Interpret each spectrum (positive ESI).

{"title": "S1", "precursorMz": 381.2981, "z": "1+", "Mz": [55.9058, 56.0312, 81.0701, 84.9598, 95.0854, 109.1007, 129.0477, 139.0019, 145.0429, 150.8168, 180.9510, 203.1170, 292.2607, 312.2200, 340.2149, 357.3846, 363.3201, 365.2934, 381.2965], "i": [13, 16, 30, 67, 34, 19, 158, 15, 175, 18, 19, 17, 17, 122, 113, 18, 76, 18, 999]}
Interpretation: Low-mass fragments fit 109.1007 C8H13+, 95.0854 C7H11+, 81.0701 C6H9+. Retention 7.6 min.

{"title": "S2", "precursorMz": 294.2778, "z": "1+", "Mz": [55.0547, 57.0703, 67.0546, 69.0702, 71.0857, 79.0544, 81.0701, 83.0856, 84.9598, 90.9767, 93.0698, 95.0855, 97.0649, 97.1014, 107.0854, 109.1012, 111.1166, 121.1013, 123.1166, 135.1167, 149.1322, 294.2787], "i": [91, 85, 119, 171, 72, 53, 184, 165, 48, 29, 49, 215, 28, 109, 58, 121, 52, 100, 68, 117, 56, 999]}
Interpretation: Low-mass fragments fit 149.1322 C11H17+, 135.1167 C10H15+, 123.1166 C9H15+, 121.1013 C9H13+, 111.1166 C8H15+, 109.1012 C8H13+, 107.0854 C8H11+, 97.1014 C7H13+, 97.0649 C6H9O+, 95.0855 C7H11+, 93.0698 C7H9+, 83.0856 C6H11+, 81.0701 C6H9+, 79.0544 C6H7+, 71.0857 C5H11+, 69.0702 C5H9+, 67.0546 C5H7+, 57.0703 C4H9+, 55.0547 C4H7+. Candidate ion formulas, none certain: C19H36NO+ (score 0.47, explains 94%). Retention 7.6 min.

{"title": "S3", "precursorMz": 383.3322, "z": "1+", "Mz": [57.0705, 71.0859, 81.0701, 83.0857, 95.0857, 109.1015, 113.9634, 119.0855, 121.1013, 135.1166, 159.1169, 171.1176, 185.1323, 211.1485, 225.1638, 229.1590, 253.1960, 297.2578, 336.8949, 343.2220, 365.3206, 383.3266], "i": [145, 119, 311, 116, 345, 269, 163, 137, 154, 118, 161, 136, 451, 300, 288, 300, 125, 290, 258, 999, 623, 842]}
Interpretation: Low-mass fragments fit 171.1176 C13H15+, 159.1169 C12H15+, 135.1166 C10H15+, 121.1013 C9H13+, 119.0855 C9H11+, 109.1015 C8H13+, 95.0857 C7H11+, 83.0857 C6H11+, 81.0701 C6H9+, 71.0859 C5H11+, 57.0705 C4H9+. Retention 7.6 min.

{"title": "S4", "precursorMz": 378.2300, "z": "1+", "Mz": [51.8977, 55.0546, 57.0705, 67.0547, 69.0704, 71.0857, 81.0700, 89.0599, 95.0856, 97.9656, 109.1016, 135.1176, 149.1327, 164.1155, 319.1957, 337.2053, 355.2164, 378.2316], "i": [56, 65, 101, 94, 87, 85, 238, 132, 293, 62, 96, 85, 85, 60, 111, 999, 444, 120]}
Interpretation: Low-mass fragments fit 149.1327 C11H17+, 109.1016 C8H13+, 95.0856 C7H11+, 89.0599 C4H9O2+, 81.0700 C6H9+, 71.0857 C5H11+, 69.0704 C5H9+, 67.0547 C5H7+, 57.0705 C4H9+, 55.0546 C4H7+. Retention 7.5 min.

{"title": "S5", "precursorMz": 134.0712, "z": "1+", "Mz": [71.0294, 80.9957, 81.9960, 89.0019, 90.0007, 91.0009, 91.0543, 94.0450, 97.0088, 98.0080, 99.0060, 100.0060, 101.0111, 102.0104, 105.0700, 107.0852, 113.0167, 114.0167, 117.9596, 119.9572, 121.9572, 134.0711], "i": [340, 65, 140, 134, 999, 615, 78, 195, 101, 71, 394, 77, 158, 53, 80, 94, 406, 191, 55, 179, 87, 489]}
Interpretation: Tentative composition C7H8N3+. This spectrum alone may not be enough to confirm it. Some main peaks are unassigned, so the spectrum may be mixed. Retention 7.5 min.

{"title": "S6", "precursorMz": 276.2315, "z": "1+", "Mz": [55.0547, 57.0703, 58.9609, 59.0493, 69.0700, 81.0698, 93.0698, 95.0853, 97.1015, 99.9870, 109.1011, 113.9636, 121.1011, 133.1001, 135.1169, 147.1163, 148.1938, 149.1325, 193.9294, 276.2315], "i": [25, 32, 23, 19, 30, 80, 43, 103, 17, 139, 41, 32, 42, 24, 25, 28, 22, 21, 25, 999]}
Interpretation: Tentative composition C18H30NO+. (p = 0.85). Retention 7.6 min.
Fragment ions: 276.2315 precursor | 149.1325 C11H17+ (C7H13NO lost) | 147.1163 C11H15+ (C7H15NO lost) | 135.1169 C10H15+ (C8H15NO lost) | 121.1011 C9H13+ (C9H17NO lost) | 109.1011 C8H13+ (C10H17NO lost) | 97.1015 C7H13+ (C11H17NO lost) | 95.0853 C7H11+ (C11H19NO lost) | 93.0698 C7H9+ (C11H21NO lost) | 81.0698 C6H9+ (C12H21NO lost) | 69.0700 C5H9+ | 59.0493 C3H7O+ | 57.0703 C4H9+ | 55.0547 C4H7+
Candidates for C18H29NO [M+H]+, with the chance of each: 0.07 CC(C)=CCCC(C)=CCCC1=CCC(C(N)=O)CC1 | 0.07 CC(=CC=CC(C)=NO)CCC1=C(C)CCCC1(C)C | 0.86 other

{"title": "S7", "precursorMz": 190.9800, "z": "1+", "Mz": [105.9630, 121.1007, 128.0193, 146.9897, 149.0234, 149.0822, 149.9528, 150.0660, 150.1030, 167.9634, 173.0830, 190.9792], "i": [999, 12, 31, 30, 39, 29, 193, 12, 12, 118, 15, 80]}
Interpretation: Likely inorganic or metal-containing ion. A better scan would help confirm this. (p = 0.60). Retention 7.6 min.

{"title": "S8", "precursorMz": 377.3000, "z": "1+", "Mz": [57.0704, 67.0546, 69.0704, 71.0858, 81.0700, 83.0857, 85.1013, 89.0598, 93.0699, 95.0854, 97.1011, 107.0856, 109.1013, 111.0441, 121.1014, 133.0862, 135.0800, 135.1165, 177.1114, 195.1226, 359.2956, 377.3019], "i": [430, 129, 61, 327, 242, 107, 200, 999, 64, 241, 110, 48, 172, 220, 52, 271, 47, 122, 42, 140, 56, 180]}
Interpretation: Low-mass fragments fit 135.1165 C10H15+, 133.0862 C6H13O3+, 121.1014 C9H13+, 111.0441 C6H7O2+, 109.1013 C8H13+, 97.1011 C7H13+, 95.0854 C7H11+, 93.0699 C7H9+, 89.0598 C4H9O2+, 85.1013 C6H13+, 83.0857 C6H11+, 81.0700 C6H9+, 71.0858 C5H11+, 69.0704 C5H9+, 67.0546 C5H7+, 57.0704 C4H9+. Often a marker: 133.0862 (polyethylene glycol unit), 89.0598 (polyethylene glycol unit); isomers are possible. Candidate ion formulas, none certain: C19H41N2O5+ (score 0.34, explains 97%). Retention 7.6 min.

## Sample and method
Sample origin: Mus musculus
Instrument: Q Exactive
Preparation in this study: Serum extracted with methanol-water (4:1), with sulfonamide internal standards; reverse-phase C18 LC, Q Exactive, positive electrospray.
Extract: methanol-water (4:1)
Strain: C57BL/6N
Treatment: sleep deprivation
Material: serum
Method: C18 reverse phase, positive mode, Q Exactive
Project: ONR Primary - plasma
